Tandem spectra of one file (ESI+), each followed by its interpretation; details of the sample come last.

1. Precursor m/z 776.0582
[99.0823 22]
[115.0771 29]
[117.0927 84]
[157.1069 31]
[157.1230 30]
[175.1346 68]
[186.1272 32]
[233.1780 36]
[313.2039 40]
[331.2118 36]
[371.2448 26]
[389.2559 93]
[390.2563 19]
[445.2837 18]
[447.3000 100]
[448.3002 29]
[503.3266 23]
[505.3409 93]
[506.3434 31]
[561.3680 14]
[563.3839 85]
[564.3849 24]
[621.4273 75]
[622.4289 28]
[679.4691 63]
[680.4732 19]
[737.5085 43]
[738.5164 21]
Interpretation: Fragments with one fitting formula: 115.0771 C6H11O2+, 99.0823 C6H11O+. RT 9.6 min.

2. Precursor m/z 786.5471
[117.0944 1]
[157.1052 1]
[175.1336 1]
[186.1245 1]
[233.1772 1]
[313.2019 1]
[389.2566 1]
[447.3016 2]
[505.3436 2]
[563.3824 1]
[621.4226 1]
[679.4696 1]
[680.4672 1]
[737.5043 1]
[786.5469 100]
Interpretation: A weak lead: PC O-36:6, C44H78NO7P, [M+Na]+. Another ion of the same compound would help confirm this. (p = 0.66). RT 9.6 min.
Assigned peaks: m/z 786.5469 C44H78NNaO7P+ (precursor) | m/z 233.1772 C12H25O4+ | m/z 186.1245 C11H17NNa+ | m/z 175.1336 C9H19O3+

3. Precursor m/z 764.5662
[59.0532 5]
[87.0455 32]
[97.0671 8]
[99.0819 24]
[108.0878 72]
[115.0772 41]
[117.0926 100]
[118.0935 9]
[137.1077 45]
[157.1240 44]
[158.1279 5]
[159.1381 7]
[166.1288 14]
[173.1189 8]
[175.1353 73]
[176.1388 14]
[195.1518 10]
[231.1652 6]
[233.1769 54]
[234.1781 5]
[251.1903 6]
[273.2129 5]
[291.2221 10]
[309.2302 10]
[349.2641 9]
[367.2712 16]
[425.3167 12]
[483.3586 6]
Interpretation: A weak lead: PC O-36:6, C44H78NO7P, [M+H]+. A better scan would help confirm this. (p = 0.56). RT 9.6 min.
Assigned peaks: m/z 483.3586 C28H52O4P+ | m/z 425.3167 C25H46O3P+ | m/z 233.1769 C12H25O4+ | m/z 173.1189 C9H17O3+ | m/z 159.1381 C9H19O2+ | m/z 157.1240 C9H17O2+ | m/z 117.0926 C6H13O2+ | m/z 115.0772 C6H11O2+ | m/z 99.0819 C6H11O+ | m/z 87.0455 C4H7O2+

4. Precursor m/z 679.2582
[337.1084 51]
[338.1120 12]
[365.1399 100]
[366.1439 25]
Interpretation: Ranked ion formulas (unconfirmed): C33H43O15+ (95% of fragment height); C31H44NaO15+ (95% of fragment height). RT 9.7 min.

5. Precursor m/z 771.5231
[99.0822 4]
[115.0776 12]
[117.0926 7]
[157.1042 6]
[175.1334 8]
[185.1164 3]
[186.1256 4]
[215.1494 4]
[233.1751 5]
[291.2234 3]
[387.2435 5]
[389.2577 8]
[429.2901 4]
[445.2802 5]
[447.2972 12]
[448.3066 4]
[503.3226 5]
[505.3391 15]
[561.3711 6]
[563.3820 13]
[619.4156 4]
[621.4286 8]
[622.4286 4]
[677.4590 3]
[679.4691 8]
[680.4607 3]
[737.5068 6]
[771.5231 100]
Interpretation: Neutral losses: C3H9NO2 to 680.4607. Fragments with one fitting formula: 99.0822 C6H11O+. RT 9.7 min.

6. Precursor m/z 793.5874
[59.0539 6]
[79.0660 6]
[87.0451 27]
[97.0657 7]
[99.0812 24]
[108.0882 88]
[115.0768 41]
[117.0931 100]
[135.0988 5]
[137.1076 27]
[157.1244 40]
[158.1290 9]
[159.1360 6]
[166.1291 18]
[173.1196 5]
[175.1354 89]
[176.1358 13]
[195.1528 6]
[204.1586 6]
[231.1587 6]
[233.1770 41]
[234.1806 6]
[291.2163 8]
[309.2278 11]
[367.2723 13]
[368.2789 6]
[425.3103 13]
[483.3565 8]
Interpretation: Fragments with one fitting formula: 157.1244 C9H17O2+, 117.0931 C6H13O2+, 87.0451 C4H7O2+. RT 9.8 min.

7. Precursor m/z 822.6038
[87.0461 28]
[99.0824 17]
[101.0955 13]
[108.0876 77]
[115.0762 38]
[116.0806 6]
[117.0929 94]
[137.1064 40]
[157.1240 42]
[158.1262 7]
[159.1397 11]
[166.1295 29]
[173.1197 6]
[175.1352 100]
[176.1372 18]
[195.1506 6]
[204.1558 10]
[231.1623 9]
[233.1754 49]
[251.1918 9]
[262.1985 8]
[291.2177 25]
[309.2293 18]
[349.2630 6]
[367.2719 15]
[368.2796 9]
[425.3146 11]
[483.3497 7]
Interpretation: Fragments with one fitting formula: 117.0929 C6H13O2+, 99.0824 C6H11O+, 87.0461 C4H7O2+. RT 10.0 min.

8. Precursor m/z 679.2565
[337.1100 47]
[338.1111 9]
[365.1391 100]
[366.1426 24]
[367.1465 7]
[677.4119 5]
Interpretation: Ranked ion formulas (unconfirmed): C33H43O15+ (89% of fragment height); C31H44NaO15+ (89% of fragment height); C40H39O10+ (89% of fragment height). RT 10.3 min.

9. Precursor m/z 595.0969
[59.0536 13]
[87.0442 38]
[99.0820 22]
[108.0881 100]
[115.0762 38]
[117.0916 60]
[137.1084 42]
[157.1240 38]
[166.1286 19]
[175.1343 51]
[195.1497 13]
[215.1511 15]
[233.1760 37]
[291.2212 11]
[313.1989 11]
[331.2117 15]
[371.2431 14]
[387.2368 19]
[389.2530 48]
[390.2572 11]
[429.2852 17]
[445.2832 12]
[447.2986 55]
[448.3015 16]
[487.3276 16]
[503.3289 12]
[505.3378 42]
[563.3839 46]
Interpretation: Fragments with one fitting formula: 137.1084 C8H13N2+, 87.0442 C4H7O2+. RT 10.4 min.

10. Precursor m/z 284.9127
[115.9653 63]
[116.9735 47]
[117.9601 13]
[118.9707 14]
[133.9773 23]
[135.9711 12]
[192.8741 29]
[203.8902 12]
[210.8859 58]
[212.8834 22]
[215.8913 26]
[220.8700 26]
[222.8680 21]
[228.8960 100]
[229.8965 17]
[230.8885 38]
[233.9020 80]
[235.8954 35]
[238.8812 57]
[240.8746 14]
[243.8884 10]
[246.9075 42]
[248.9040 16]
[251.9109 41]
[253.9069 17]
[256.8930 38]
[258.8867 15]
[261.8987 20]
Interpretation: Likely inorganic or metal-containing ion. (p = 0.80). RT 10.4 min.

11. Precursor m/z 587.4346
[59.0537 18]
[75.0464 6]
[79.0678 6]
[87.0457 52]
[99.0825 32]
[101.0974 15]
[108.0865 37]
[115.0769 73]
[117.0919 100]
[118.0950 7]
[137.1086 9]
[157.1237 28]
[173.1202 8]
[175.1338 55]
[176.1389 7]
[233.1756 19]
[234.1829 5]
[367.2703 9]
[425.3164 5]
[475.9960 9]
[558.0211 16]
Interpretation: Fragments with one fitting formula: 137.1086 C8H13N2+, 99.0825 C6H11O+, 87.0457 C4H7O2+. RT 10.4 min.

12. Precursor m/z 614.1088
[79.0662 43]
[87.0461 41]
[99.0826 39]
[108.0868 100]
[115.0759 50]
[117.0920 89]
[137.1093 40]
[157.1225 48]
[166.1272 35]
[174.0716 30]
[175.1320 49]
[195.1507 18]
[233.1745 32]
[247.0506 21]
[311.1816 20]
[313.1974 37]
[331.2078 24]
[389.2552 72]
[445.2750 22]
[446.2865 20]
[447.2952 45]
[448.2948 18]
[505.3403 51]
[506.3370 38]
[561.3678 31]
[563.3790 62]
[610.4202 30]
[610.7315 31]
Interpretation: Fragments with one fitting formula: 137.1093 C8H13N2+, 87.0461 C4H7O2+. RT 10.5 min.

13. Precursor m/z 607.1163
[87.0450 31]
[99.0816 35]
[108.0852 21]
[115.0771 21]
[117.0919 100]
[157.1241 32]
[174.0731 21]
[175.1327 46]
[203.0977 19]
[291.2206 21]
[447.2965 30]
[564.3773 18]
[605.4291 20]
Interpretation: Fragments with one fitting formula: 115.0771 C6H11O2+, 87.0450 C4H7O2+. RT 10.6 min.

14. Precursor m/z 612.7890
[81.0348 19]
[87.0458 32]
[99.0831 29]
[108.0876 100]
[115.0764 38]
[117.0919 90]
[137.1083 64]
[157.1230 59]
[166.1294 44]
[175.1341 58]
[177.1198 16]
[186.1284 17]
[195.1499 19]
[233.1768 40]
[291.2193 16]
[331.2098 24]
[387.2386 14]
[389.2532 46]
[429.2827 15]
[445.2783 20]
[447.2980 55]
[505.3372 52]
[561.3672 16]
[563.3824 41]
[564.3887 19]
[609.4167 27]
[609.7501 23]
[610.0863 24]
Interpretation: Fragments with one fitting formula: 137.1083 C8H13N2+, 87.0458 C4H7O2+. RT 10.6 min.

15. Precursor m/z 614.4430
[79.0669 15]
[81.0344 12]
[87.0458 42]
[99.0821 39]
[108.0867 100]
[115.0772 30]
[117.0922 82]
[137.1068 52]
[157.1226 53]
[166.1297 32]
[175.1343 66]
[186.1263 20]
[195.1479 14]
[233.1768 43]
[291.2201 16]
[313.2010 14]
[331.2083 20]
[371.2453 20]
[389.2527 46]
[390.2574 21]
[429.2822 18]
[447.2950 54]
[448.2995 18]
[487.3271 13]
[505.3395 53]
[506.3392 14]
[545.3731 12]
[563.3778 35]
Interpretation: Fragments with one fitting formula: 115.0772 C6H11O2+, 87.0458 C4H7O2+. RT 10.6 min.

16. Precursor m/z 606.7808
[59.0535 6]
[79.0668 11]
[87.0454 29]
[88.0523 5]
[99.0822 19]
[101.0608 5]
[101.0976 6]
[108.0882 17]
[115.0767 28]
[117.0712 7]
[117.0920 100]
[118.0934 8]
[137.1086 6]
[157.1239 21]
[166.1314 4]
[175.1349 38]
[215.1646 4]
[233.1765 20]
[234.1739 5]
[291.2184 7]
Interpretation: Fragments with one fitting formula: 137.1086 C8H13N2+, 99.0822 C6H11O+, 87.0454 C4H7O2+. RT 10.6 min.

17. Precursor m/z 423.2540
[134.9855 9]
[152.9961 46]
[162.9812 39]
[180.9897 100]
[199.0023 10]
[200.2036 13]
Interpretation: [M+H]+ of C20H39O7P; best candidate, uncertain: dibutyl 2-dibutoxyphosphorylbutanedioate, CCCCOC(=O)CC(C(=O)OCCCC)P(=O)(OCCCC)OCCCC. A better scan would help confirm this. (p = 0.55). RT 10.8 min.
Ranked candidates for C20H39O7P [M+H]+: dibutyl 2-dibutoxyphosphorylbutanedioate, CCCCOC(=O)CC(C(=O)OCCCC)P(=O)(OCCCC)OCCCC (55%) | not listed (45%)
Assigned peaks: m/z 180.9897 C4H6O6P+ | m/z 162.9812 C4H4O5P+ | m/z 152.9961 C3H6O5P+ | m/z 134.9855 C3H4O4P+

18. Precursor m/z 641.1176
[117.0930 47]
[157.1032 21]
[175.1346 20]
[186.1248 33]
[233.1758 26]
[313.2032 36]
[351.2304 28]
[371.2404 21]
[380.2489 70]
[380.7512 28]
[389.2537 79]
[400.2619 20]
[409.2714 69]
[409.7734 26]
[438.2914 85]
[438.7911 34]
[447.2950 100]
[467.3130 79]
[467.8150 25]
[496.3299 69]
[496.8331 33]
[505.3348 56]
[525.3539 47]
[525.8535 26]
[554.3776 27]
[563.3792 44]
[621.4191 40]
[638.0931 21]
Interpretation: Fragments with one fitting formula: 117.0930 C6H13O2+. RT 10.9 min.

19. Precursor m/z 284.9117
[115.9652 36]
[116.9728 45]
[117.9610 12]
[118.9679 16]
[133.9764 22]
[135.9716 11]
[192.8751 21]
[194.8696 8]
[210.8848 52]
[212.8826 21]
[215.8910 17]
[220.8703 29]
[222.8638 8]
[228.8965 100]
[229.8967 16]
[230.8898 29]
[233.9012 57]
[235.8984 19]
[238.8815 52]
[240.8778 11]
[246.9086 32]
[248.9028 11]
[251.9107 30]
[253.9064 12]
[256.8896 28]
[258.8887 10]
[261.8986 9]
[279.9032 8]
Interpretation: Likely inorganic or metal-containing ion. (p = 0.80). RT 10.9 min.

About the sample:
Sample origin: Homo sapiens
Instrument: maXis
Preparation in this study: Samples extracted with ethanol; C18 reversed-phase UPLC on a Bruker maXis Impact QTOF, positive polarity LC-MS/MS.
Method: C18 RP-UPLC maXis Impact positive mode
Material: skin swab
Clinical group: healthy late preterm infant
